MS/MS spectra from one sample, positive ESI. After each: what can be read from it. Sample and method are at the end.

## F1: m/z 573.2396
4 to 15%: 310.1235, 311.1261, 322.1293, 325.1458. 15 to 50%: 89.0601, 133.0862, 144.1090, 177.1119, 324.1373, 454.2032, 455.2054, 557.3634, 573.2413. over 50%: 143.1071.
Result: Fragments with one fitting formula: 143.1071 C8H15O2+, 89.0601 C4H9O2+. Commonly read as 89.0601 (polyethylene glycol unit), though other structures fit. No confident formula. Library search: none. RT 4.3 min.

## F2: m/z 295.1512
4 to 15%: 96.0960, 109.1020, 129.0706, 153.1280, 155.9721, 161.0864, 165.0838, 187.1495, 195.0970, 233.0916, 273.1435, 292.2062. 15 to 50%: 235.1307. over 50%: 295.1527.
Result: Composition C14H24NaO5+; not identified further. This scan alone may not settle the call. RT 4.3 min.

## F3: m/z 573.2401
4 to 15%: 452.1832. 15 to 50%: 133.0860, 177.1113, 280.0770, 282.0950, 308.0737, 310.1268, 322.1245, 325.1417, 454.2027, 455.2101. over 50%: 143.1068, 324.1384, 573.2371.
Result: Fragments with one fitting formula: 143.1068 C8H15O2+. No confident formula. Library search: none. RT 4.4 min.

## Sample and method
Source: Homo sapiens
Mass spectrometer: maXis
Study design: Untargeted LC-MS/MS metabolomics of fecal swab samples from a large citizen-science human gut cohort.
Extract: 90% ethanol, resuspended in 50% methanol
Material: feces
Data set: AmericanGut3K dataset
